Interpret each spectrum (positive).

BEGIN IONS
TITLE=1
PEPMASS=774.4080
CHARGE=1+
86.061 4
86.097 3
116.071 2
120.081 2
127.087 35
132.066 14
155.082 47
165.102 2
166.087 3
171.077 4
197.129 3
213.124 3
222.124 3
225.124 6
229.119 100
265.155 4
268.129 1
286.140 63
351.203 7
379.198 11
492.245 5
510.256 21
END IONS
Low-mass fragments fit 132.066 C5H10NO3+, 127.087 C6H11N2O+. It comes off at 193 s.

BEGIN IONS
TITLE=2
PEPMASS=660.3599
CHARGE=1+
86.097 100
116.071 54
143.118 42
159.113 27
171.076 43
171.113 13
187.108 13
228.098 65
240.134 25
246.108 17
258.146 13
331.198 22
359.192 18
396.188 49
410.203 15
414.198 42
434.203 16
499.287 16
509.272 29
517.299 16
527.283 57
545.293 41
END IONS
Likely formula C28H49N7O11 ([M+H]+, ion C28H50N7O11+). (p = 0.84). It comes off at 170 s.
Fragment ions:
  545.293 = C23H41N6O9+
  527.283 = C23H39N6O8+
  517.299 = C22H41N6O8+
  434.203 = C19H32NO10+
  331.198 = C14H27N4O5+
  240.134 = C11H18N3O3+
  228.098 = C9H14N3O4+
  187.108 = C8H15N2O3+
  171.113 = C8H15N2O2+
  171.076 = C7H11N2O3+
  159.113 = C7H15N2O2+
  143.118 = C7H15N2O+
  116.071 = C5H10NO2+
  86.097 = C5H12N+

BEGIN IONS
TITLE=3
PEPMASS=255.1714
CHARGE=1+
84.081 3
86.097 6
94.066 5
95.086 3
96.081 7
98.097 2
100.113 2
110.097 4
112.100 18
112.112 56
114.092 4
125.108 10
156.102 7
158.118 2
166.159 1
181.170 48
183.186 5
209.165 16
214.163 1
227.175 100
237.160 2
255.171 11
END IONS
Best ion formula, uncertain: C13H23N2O3+. This scan alone may not settle the call. (p = 0.55). It comes off at 178 s.
Fragment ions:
  255.171 = precursor
  227.175 = C12H23N2O2+ (loss of CO)
  209.165 = C12H21N2O+ (loss of CH2O2)
  183.186 = C11H23N2+ (loss of C2O3)
  181.170 = C11H21N2+ (loss of C2H2O3)
  156.102 = C8H14NO2+ (loss of C5H9NO)
  125.108 = C7H13N2+
  114.092 = C6H12NO+
  112.112 = C7H14N+
  110.097 = C7H12N+
  96.081 = C6H10N+
  94.066 = C6H8N+
  86.097 = C5H12N+

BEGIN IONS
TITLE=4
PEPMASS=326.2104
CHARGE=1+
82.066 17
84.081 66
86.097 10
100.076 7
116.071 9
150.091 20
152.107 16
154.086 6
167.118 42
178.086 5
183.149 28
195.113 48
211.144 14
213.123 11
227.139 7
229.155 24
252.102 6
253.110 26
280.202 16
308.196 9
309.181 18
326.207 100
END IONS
Low-mass fragments fit 116.071 C5H10NO2+, 100.076 C5H10NO+, 86.097 C5H12N+, 84.081 C5H10N+, 82.066 C5H8N+. Often a marker: 86.097 (leucine or isoleucine immonium), 84.081 (lysine or pipecolate immonium); isomers are possible. It comes off at 167 s.

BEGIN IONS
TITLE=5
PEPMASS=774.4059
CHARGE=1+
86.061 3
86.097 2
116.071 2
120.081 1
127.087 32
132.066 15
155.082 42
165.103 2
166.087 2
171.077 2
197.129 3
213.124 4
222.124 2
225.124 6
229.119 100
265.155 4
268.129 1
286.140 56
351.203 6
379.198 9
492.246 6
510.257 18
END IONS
Low-mass fragments fit 132.066 C5H10NO3+, 127.087 C6H11N2O+. It comes off at 192 s.

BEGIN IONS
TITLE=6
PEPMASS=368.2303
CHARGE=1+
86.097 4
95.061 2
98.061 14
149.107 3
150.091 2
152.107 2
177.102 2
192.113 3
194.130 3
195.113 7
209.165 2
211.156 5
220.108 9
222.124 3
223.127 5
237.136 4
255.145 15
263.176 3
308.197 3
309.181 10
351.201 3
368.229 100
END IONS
Tentative formulas, best first: C17H30N5O4+ (score 0.85, explains 96%). If right, neutral C17H29N5O4, [M+H]+. If C17H30N5O4+: assigned ions: 309.181 C16H25N2O4+, 308.197 C16H26N3O3+, 263.176 C15H23N2O2+, 255.145 C11H19N4O3+, 222.124 C11H16N3O2+, 220.108 C11H14N3O2+, 211.156 C10H19N4O+, 209.165 C12H21N2O+, 195.113 C10H15N2O2+, 194.130 C10H16N3O+, 192.113 C10H14N3O+, 177.102 C10H13N2O+, 152.107 C9H14NO+, 150.091 C9H12NO+, 149.107 C9H13N2+, 98.061 C5H8NO+, 95.061 C5H7N2+, 86.097 C5H12N+. It comes off at 195 s.

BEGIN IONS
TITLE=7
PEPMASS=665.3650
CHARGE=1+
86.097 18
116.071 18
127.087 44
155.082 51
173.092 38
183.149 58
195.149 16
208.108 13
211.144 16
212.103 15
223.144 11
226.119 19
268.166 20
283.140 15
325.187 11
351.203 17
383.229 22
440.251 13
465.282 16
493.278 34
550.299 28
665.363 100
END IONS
Likely formula C30H48N8O9 ([M+H]+, ion C30H49N8O9+). (p = 0.77). It comes off at 173 s.
Fragment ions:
  665.363 = precursor
  550.299 = C25H40N7O7+
  493.278 = C23H37N6O6+
  440.251 = C20H34N5O6+
  268.166 = C13H22N3O3+
  226.119 = C10H16N3O3+
  223.144 = C12H19N2O2+
  212.103 = C9H14N3O3+
  211.144 = C11H19N2O2+
  208.108 = C10H14N3O2+
  195.149 = C11H19N2O+
  183.149 = C10H19N2O+
  173.092 = C7H13N2O3+
  155.082 = C7H11N2O2+
  127.087 = C6H11N2O+
  116.071 = C5H10NO2+
  86.097 = C5H12N+

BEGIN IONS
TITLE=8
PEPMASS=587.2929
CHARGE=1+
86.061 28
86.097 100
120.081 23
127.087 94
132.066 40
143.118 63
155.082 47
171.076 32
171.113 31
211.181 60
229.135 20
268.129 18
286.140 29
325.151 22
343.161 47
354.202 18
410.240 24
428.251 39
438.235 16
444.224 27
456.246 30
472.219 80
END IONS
Low-mass fragments fit 171.076 C7H11N2O3+, 132.066 C5H10NO3+, 127.087 C6H11N2O+, 120.081 C8H10N+, 86.097 C5H12N+, 86.061 C4H8NO+. Often a marker: 120.081 (phenylalanine immonium), 86.097 (leucine or isoleucine immonium); isomers are possible. It comes off at 187 s.

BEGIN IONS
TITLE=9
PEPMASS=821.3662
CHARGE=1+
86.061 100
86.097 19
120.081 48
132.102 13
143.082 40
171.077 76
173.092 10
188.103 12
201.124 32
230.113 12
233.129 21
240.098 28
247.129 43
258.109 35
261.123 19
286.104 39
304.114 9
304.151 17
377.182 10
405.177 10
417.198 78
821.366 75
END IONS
Low-mass fragments fit 173.092 C7H13N2O3+, 171.077 C7H11N2O3+, 143.082 C6H11N2O2+, 132.102 C6H14NO2+, 120.081 C8H10N+, 86.097 C5H12N+, 86.061 C4H8NO+. Often a marker: 120.081 (phenylalanine immonium), 86.097 (leucine or isoleucine immonium); isomers are possible. It comes off at 185 s.

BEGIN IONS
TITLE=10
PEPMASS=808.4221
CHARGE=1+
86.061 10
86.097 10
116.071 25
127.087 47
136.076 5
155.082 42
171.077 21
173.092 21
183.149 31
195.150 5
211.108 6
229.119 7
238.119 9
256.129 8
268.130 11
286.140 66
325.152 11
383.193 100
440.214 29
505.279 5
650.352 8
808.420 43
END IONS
Low-mass fragments fit 173.092 C7H13N2O3+, 171.077 C7H11N2O3+, 136.076 C8H10NO+, 127.087 C6H11N2O+, 116.071 C5H10NO2+, 86.097 C5H12N+, 86.061 C4H8NO+. It comes off at 168 s.

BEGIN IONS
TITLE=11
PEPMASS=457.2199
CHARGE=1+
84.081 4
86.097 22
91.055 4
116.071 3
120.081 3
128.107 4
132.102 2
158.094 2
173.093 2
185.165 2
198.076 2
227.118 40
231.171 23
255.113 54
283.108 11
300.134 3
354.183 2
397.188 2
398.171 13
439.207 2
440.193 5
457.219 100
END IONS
Best ion formula, uncertain: C22H29N6O5+. (p = 0.82). It comes off at 178 s.
Fragment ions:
  457.219 = precursor
  440.193 = C22H26N5O5+ (loss of NH3)
  398.171 = C21H24N3O5+ (loss of CH5N3)
  300.134 = C16H18N3O3+
  283.108 = C16H15N2O3+
  255.113 = C15H15N2O2+
  231.171 = C11H23N2O3+
  227.118 = C14H15N2O+
  132.102 = C6H14NO2+
  128.107 = C7H14NO+
  120.081 = C8H10N+
  116.071 = C5H10NO2+
  91.055 = C7H7+
  86.097 = C5H12N+
  84.081 = C5H10N+

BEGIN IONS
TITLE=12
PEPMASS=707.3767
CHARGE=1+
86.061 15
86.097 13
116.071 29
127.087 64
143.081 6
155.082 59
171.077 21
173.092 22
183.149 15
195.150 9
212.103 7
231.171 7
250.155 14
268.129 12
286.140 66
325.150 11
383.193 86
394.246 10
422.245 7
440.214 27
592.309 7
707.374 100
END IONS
Best ion formula, uncertain: C32H51N8O10+. (p = 0.63). It comes off at 166 s.
Fragment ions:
  707.374 = precursor
  592.309 = C27H42N7O8+
  440.214 = C19H30N5O7+
  422.245 = C25H32N3O3+
  286.140 = C12H20N3O5+
  268.129 = C12H18N3O4+
  250.155 = C13H20N3O2+
  231.171 = C11H23N2O3+
  212.103 = C9H14N3O3+
  195.150 = C11H19N2O+
  183.149 = C10H19N2O+
  173.092 = C7H13N2O3+
  171.077 = C7H11N2O3+
  155.082 = C7H11N2O2+
  143.081 = C6H11N2O2+
  127.087 = C6H11N2O+
  116.071 = C5H10NO2+
  86.097 = C5H12N+
  86.061 = C4H8NO+

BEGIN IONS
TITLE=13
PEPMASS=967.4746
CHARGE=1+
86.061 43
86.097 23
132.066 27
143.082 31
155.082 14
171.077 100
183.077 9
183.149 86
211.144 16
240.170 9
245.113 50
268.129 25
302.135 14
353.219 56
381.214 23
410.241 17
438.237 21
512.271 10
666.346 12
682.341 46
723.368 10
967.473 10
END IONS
Low-mass fragments fit 171.077 C7H11N2O3+, 143.082 C6H11N2O2+, 132.066 C5H10NO3+, 86.097 C5H12N+, 86.061 C4H8NO+. Often a marker: 86.097 (leucine or isoleucine immonium); isomers are possible. It comes off at 195 s.

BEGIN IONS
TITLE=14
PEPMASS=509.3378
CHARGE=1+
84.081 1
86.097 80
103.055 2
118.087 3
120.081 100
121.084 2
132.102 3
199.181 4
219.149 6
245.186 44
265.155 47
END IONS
Tentatively CCCCC(NC(=O)C(CC(C)C)NC(=O)C(Cc1ccccc1)NC(=O)OC(C)(C)C)C(=O)O or a related isomer (C26H41N3O6, [M+NH4]+). (p = 0.50). It comes off at 198 s.
Fragment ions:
  265.155 = C14H21N2O3+
  245.186 = C12H25N2O3+
  219.149 = C13H19N2O+
  120.081 = C8H10N+
  86.097 = C5H12N+

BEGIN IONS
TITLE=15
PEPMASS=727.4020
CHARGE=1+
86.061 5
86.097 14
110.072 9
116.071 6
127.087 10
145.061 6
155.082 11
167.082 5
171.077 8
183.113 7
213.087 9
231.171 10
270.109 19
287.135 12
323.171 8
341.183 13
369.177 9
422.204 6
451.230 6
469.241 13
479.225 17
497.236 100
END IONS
Low-mass fragments fit 171.077 C7H11N2O3+, 145.061 C5H9N2O3+, 127.087 C6H11N2O+, 116.071 C5H10NO2+, 86.097 C5H12N+, 86.061 C4H8NO+. It comes off at 172 s.

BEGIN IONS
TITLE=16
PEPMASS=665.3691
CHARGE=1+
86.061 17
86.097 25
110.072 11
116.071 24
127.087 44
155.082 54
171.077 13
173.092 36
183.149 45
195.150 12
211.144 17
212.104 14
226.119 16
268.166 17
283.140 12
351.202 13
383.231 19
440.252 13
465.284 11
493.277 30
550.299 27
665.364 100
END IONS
Low-mass fragments fit 173.092 C7H13N2O3+, 171.077 C7H11N2O3+, 127.087 C6H11N2O+, 116.071 C5H10NO2+, 86.097 C5H12N+, 86.061 C4H8NO+. Often a marker: 86.097 (leucine or isoleucine immonium); isomers are possible. It comes off at 176 s.

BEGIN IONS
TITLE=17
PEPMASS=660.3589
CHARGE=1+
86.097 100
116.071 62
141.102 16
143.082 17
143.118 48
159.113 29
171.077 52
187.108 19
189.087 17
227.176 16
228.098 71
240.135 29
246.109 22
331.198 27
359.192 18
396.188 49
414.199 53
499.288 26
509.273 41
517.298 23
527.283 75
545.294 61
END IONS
Likely formula C28H49N7O11 ([M+H]+, ion C28H50N7O11+). (p = 0.84). It comes off at 176 s.
Fragment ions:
  517.298 = C22H41N6O8+
  331.198 = C14H27N4O5+
  246.109 = C9H16N3O5+
  240.135 = C11H18N3O3+
  228.098 = C9H14N3O4+
  227.176 = C12H23N2O2+
  189.087 = C7H13N2O4+
  187.108 = C8H15N2O3+
  171.077 = C7H11N2O3+
  159.113 = C7H15N2O2+
  143.118 = C7H15N2O+
  143.082 = C6H11N2O2+
  141.102 = C7H13N2O+
  116.071 = C5H10NO2+
  86.097 = C5H12N+

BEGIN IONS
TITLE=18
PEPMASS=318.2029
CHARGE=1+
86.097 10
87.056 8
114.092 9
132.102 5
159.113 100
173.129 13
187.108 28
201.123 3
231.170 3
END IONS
Likely formula C14H27N3O5 ([M+H]+, ion C14H28N3O5+). (p = 0.99). It comes off at 179 s.
Chance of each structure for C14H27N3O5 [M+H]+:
  Ser-Val-Leu, CC(C)CC(NC(=O)C(NC(=O)C(N)CO)C(C)C)C(=O)O (0.25)
  Ser-Val-Ile, CCC(C)C(NC(=O)C(NC(=O)C(N)CO)C(C)C)C(=O)O (0.12)
  not listed (0.63)
Fragment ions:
  187.108 = C8H15N2O3+
  173.129 = C8H17N2O2+
  159.113 = C7H15N2O2+
  132.102 = C6H14NO2+
  114.092 = C6H12NO+
  87.056 = C3H7N2O+
  86.097 = C5H12N+

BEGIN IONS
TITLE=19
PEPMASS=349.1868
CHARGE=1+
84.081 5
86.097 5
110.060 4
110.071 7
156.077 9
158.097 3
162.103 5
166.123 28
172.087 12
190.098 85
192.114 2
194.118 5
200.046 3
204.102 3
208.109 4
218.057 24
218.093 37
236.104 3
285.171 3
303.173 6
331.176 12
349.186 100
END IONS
Best ion formula, uncertain: C17H25N4O4+. (p = 0.71). It comes off at 175 s.
Fragment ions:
  349.186 = precursor
  331.176 = C17H23N4O3+ (loss of H2O)
  218.093 = C11H12N3O2+
  218.057 = C10H8N3O3+
  208.109 = C10H14N3O2+
  194.118 = C11H16NO2+
  190.098 = C10H12N3O+
  172.087 = C10H10N3+
  166.123 = C10H16NO+
  162.103 = C9H12N3+
  156.077 = C6H10N3O2+
  110.071 = C5H8N3+
  110.060 = C6H8NO+
  86.097 = C5H12N+
  84.081 = C5H10N+

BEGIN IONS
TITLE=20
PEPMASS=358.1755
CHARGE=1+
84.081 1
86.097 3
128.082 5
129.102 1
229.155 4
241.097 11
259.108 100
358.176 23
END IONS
Tentative formulas, best first: C19H24N3O4+ (score 0.23, explains 100%). Low-mass fragments fit 128.082 C5H10N3O+. It comes off at 200 s.

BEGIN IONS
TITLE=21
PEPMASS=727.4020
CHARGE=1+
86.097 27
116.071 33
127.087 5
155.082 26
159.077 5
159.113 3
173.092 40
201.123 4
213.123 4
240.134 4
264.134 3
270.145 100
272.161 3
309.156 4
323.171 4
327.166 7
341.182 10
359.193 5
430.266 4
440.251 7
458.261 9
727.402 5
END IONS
Low-mass fragments fit 173.092 C7H13N2O3+, 127.087 C6H11N2O+, 116.071 C5H10NO2+, 86.097 C5H12N+. Often a marker: 86.097 (leucine or isoleucine immonium); isomers are possible. It comes off at 183 s.

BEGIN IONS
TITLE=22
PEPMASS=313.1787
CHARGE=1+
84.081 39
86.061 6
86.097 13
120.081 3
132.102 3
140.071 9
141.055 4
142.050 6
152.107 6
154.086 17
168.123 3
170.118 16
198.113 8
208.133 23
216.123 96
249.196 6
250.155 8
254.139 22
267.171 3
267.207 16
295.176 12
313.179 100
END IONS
Low-mass fragments fit 86.097 C5H12N+, 86.061 C4H8NO+, 84.081 C5H10N+. Often a marker: 84.081 (lysine or pipecolate immonium); isomers are possible. It comes off at 200 s.

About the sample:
Organism: Alteromonas
Acquired on: Q Exactive
Run details: extract: PPL SPE, not acidified; genotype: wild type; medium: iron-supplemented medium
Dataset: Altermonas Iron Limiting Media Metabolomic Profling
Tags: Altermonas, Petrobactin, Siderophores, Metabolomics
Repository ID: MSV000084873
